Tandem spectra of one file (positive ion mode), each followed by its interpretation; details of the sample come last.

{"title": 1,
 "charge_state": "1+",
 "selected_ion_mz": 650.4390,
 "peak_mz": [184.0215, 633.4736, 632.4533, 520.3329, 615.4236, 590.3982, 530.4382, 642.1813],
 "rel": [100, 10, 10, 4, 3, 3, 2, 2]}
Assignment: Best ion formula, uncertain: C33H65NO9P+. A better scan would help confirm this. Retention time: 8.6 min.

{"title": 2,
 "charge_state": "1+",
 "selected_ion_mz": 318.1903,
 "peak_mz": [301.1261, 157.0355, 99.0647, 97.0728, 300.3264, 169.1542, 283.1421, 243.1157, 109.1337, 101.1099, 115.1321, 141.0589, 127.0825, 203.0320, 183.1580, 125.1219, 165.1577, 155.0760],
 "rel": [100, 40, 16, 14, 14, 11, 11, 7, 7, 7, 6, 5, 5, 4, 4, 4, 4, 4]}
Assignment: Best ion formula, uncertain: C15H28NO6+. A better scan would help confirm this. Retention time: 8.6 min.

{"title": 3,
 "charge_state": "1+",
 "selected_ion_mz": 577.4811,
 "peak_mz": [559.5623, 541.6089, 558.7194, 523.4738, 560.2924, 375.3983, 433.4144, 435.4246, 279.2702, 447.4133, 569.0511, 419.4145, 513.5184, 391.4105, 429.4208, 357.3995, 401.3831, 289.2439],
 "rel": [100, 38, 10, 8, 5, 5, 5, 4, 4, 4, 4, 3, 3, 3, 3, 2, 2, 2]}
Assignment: Ion formula C36H65O5+; adduct and structure open. A better scan would help confirm this. Some main peaks are unassigned, so the spectrum may be mixed. Retention time: 8.7 min.

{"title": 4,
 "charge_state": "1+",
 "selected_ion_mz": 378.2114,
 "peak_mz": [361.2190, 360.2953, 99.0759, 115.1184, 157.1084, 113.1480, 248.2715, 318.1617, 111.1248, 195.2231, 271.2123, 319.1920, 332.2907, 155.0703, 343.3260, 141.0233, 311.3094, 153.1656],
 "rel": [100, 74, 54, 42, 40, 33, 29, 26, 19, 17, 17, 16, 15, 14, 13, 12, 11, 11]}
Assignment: Best ion formula, uncertain: C17H32NO8+. A better scan would help confirm this. Retention time: 8.7 min.

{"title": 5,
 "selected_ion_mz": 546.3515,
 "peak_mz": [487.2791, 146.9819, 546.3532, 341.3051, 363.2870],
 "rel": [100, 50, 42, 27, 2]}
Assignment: Likely the lipid LPC 18:0 (C26H54NO7P, [M+Na]+). Retention time: 8.8 min.
Annotated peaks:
- 546.3532 precursor
- 487.2791 C23H45NaO7P+ (C3H9N lost)
- 341.3051 C21H41O3+
- 146.9819 C2H5NaO4P+

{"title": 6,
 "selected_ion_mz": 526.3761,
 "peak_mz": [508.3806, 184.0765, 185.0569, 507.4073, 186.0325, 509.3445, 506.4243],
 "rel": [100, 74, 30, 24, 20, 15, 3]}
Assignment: Best ion formula, uncertain: C26H55NO7P+. The selected precursor is its M+2 isotope peak. Retention time: 8.8 min.

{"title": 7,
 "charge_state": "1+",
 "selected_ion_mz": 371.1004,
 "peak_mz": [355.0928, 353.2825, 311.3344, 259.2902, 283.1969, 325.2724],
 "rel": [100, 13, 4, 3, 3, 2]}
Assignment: Reads as siloxane background ion. A better scan would help confirm this. Retention time: 8.8 min.

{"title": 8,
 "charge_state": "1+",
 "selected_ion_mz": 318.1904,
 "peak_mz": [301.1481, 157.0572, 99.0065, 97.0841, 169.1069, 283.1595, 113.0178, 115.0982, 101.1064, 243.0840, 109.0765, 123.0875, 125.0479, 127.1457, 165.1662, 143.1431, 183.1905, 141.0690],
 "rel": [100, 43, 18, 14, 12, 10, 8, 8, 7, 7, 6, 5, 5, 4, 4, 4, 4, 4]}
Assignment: Ion formula C15H28NO6+; adduct and structure open. A better scan would help confirm this. Some main peaks are unassigned, so the spectrum may be mixed. Retention time: 9.0 min.

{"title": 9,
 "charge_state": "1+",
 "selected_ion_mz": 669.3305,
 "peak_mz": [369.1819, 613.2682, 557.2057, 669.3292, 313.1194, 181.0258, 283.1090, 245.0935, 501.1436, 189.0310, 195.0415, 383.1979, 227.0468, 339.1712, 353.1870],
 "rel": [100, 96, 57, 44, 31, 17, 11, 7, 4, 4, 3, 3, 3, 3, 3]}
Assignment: Precursor loses C4H8 to 613.2682. Candidate ion formulas, none certain: C41H46N2NaO5+, score 0.11. Retention time: 9.0 min.

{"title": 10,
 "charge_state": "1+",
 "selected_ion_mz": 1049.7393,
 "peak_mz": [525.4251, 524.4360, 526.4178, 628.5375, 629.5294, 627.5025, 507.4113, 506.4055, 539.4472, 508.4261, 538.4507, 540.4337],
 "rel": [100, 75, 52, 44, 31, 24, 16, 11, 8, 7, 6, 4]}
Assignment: Ion formula C52H109N2O14P2+; adduct and structure open. The selected precursor is its M+2 isotope peak. Retention time: 9.2 min.

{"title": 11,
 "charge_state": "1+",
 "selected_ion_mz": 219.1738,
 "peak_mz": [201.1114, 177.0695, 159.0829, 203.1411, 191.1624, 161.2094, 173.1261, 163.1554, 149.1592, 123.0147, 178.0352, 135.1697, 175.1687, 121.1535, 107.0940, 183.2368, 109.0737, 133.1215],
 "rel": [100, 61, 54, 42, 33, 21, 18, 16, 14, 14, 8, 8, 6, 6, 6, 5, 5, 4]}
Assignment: Ion formula C15H23O+; adduct and structure open. A better scan would help confirm this. Retention time: 9.3 min.

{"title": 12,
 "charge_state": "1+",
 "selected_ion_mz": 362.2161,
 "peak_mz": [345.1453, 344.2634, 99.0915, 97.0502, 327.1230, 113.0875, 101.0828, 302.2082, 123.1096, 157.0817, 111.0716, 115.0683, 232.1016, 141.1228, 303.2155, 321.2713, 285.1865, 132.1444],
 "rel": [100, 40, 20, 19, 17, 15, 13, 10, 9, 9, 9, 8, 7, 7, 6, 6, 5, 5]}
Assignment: Ion formula C17H32NO7+; adduct and structure open. A better scan would help confirm this. Retention time: 9.4 min.

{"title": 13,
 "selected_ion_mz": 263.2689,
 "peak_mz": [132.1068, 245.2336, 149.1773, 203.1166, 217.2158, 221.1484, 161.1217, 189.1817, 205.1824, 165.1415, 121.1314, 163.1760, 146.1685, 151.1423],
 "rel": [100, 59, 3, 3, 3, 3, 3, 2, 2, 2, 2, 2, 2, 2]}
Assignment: Best ion formula, uncertain: C14H35N2O2+. A better scan would help confirm this. Some main peaks are unassigned, so the spectrum may be mixed. Retention time: 9.5 min.

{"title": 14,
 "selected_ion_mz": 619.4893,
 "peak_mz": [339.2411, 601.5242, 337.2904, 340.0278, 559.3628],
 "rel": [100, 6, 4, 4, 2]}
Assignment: Best ion formula, uncertain: C36H68NaO6+. A better scan would help confirm this. Retention time: 9.6 min.

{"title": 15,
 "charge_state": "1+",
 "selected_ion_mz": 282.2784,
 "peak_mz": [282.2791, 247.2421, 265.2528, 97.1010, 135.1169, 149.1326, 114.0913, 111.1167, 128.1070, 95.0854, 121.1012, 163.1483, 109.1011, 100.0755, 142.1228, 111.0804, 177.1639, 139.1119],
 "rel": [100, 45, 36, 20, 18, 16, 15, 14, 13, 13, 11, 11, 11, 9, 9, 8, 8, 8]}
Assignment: Tentatively the lipid FA 18:1 amide (C18H35NO, [M+H]+). Retention time: 9.6 min.
Annotated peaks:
- 282.2791 precursor
- 265.2528 C18H33O+ (NH3 lost)
- 247.2421 C18H31+ (H2O + NH3 lost)
- 149.1326 C11H17+
- 142.1228 C8H16NO+
- 139.1119 C9H15O+
- 135.1169 C10H15+
- 128.1070 C7H14NO+
- 121.1012 C9H13+
- 114.0913 C6H12NO+
- 111.1167 C8H15+
- 111.0804 C7H11O+
- 109.1011 C8H13+
- 100.0755 C5H10NO+
- 97.1010 C7H13+
- 95.0854 C7H11+

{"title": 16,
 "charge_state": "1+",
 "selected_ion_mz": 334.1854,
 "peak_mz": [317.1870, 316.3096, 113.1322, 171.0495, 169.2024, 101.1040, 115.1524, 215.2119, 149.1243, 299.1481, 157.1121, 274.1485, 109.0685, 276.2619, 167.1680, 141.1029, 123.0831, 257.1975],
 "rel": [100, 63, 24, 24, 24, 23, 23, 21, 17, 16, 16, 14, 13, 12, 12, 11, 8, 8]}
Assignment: Ion formula C15H28NO7+; adduct and structure open. A better scan would help confirm this. Retention time: 9.6 min.

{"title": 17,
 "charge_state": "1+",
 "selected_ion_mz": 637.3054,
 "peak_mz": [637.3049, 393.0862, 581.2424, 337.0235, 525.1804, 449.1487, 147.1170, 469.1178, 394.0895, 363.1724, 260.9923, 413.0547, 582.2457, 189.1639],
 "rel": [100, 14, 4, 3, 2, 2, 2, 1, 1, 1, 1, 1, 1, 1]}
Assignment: Best ion formula, uncertain: C33H51O8P2+. A better scan would help confirm this. Retention time: 9.6 min.
Structure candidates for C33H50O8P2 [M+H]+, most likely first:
- CC(C)(C)c1ccc(OP2(=O)OCC3(CO2)COP(=O)(Oc2ccc(C(C)(C)C)cc2C(C)(C)C)OC3)c(C(C)(C)C)c1 (0.34)
- other (0.66)
Annotated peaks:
- 637.3049 precursor
- 581.2424 C29H43O8P2+ (C4H8 lost)
- 525.1804 C25H35O8P2+
- 469.1178 C21H27O8P2+
- 449.1487 C19H31O8P2+
- 413.0547 C17H19O8P2+
- 393.0862 C15H23O8P2+
- 363.1724 C20H28O4P+
- 337.0235 C11H15O8P2+
- 260.9923 C5H11O8P2+
- 147.1170 C11H15+

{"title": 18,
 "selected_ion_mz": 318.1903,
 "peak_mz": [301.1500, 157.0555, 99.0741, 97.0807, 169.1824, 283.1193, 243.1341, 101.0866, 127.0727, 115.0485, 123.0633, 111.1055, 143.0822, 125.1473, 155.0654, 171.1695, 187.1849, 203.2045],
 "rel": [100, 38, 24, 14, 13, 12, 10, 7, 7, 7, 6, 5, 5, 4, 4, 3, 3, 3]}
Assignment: Ion formula C15H28NO6+; adduct and structure open. A better scan would help confirm this. Retention time: 9.7 min.

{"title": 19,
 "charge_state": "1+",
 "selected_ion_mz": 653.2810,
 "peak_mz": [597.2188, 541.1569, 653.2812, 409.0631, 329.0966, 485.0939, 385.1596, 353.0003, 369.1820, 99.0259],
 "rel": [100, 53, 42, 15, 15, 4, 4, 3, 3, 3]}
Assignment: Precursor loses C4H8 to 597.2188. Candidate ion formulas, none certain: C36H42N2NaO8+, score 0.17. Retention time: 9.8 min.

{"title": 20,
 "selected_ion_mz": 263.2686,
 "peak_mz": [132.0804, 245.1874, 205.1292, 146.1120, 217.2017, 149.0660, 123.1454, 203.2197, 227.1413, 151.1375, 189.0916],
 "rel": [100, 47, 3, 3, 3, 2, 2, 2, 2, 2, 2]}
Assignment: Best ion formula, uncertain: C14H35N2O2+. A better scan would help confirm this. Retention time: 9.9 min.

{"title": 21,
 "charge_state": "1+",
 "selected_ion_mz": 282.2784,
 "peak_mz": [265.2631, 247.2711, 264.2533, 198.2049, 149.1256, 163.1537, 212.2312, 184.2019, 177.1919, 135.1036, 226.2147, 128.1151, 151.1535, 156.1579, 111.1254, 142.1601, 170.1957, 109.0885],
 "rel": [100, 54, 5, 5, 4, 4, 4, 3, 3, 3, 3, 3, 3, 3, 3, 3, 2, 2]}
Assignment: Best ion formula, uncertain: C18H36NO+. A better scan would help confirm this. Some main peaks are unassigned, so the spectrum may be mixed. Retention time: 9.9 min.

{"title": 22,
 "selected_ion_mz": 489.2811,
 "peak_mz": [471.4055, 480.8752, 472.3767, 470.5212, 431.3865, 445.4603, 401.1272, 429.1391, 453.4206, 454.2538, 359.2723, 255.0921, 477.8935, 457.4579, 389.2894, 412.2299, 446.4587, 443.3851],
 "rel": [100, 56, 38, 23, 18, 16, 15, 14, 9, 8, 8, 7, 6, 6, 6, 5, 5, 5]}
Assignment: Best ion formula, uncertain: C26H42NaO7+. A better scan would help confirm this. Retention time: 10.0 min.

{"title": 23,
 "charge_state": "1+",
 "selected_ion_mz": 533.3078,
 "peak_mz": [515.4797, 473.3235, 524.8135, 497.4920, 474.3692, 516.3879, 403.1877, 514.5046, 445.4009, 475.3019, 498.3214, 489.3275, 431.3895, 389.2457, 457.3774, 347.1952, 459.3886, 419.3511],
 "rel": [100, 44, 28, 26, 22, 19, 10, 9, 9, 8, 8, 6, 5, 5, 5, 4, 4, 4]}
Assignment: Best ion formula, uncertain: C28H46NaO8+. A better scan would help confirm this. Retention time: 10.0 min.

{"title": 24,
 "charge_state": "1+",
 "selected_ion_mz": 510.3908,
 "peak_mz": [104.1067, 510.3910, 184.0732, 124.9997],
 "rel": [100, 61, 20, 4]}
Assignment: Likely the lipid LPC O-18:0 (C26H56NO6P, [M+H]+). Retention time: 10.1 min.
Annotated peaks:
- 510.3910 precursor
- 184.0732 C5H15NO4P+
- 104.1067 C5H14NO+

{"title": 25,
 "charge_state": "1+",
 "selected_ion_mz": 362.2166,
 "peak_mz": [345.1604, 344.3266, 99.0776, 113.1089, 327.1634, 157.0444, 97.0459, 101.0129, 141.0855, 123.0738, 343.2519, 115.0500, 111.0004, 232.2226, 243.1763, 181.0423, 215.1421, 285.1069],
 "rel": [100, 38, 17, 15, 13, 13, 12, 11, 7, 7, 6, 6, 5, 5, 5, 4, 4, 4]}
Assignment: Ion formula C17H32NO7+; adduct and structure open. A better scan would help confirm this. Retention time: 10.4 min.

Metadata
Instrument: LTQ Velos ETD
Method: LC-MS/MS lipidomics positive mode
Run type: pooled QC
Project: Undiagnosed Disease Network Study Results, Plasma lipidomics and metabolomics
